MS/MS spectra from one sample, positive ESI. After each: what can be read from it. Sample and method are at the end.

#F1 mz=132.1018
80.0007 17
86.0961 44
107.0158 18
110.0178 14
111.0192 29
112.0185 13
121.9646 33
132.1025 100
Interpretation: Likely formula C6H13NO2 ([M+H]+, ion C6H14NO2+). Observed at 12.7 min.

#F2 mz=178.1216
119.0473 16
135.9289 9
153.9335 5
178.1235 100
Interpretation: Composition C11H16NO+; not identified further. This scan alone may not settle the call. Observed at 12.6 min.

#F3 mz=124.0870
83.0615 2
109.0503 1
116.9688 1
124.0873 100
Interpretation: Composition C6H10N3+; not identified further. This scan alone may not settle the call. Estimated probability 0.96. Observed at 12.4 min.
Peaks: 83.0615 = C4H7N2+; 124.0873 = C6H10N3+ (precursor)

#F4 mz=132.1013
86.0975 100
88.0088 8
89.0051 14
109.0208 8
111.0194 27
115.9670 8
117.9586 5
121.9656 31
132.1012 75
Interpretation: [M+H]+ of C6H13NO2; a weak lead is Leucine, CC(C)CC(N)C(=O)O or something close to it. This scan alone may not settle the call. Estimated probability 0.58. Observed at 12.7 min.
Possible structures for C6H13NO2 [M+H]+ (probability): Leucine, CC(C)CC(N)C(=O)O 0.58; Isoleucine, CCC(C)C(N)C(=O)O 0.08; none of these 0.34
Peaks: 86.0975 = C5H12N+; 132.1012 = C6H14NO2+ (precursor)

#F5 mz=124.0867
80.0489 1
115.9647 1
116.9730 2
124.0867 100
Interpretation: Likely formula C6H9N3 ([M+H]+, ion C6H10N3+). Observed at 12.4 min.

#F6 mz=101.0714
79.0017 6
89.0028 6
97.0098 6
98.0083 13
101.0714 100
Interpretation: Ion formula probably C4H9N2O+. Observed at 12.4 min.

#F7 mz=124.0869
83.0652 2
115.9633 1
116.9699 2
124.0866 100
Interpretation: Composition C6H10N3+; not identified further. This scan alone may not settle the call. Observed at 12.4 min.

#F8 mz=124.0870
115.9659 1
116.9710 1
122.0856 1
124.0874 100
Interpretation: Ion formula probably C6H10N3+. This scan alone may not settle the call. Observed at 12.5 min.

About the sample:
MS platform: maXis
Run details: run type: blank; method: reverse phase C18, ESI positive, maXis Impact HD
Project: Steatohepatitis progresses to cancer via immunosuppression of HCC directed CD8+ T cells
